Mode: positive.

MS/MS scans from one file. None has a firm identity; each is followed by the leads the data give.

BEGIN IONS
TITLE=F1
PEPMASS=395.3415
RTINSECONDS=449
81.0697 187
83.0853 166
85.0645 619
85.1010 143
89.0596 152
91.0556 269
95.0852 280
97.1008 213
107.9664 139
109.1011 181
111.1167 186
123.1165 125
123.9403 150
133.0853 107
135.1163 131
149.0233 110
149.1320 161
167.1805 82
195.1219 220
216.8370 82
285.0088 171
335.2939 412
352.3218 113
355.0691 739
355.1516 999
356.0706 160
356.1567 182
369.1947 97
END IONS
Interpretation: Low-mass fragments fit 149.1320 C11H17+, 135.1163 C10H15+, 133.0853 C6H13O3+, 123.1165 C9H15+, 111.1167 C8H15+, 109.1011 C8H13+, 97.1008 C7H13+, 95.0852 C7H11+, 89.0596 C4H9O2+, 85.1010 C6H13+, 85.0645 C5H9O+, 83.0853 C6H11+, 81.0697 C6H9+. Commonly read as 89.0596 (polyethylene glycol unit), though other structures fit.

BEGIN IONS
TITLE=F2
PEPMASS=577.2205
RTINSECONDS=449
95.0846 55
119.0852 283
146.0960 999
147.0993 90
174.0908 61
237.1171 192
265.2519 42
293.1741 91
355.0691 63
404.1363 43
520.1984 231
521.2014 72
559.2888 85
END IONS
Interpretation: Low-mass fragments fit 146.0960 C10H12N+, 119.0852 C9H11+.

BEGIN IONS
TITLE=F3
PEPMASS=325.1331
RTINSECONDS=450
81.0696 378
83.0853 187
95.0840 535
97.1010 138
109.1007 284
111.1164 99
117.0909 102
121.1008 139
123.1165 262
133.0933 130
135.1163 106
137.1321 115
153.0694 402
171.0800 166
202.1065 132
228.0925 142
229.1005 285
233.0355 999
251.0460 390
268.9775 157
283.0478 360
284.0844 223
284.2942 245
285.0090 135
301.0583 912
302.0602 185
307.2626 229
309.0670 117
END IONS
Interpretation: Low-mass fragments fit 137.1321 C10H17+, 135.1163 C10H15+, 123.1165 C9H15+, 121.1008 C9H13+, 117.0909 C6H13O2+, 111.1164 C8H15+, 109.1007 C8H13+, 97.1010 C7H13+, 83.0853 C6H11+, 81.0696 C6H9+.
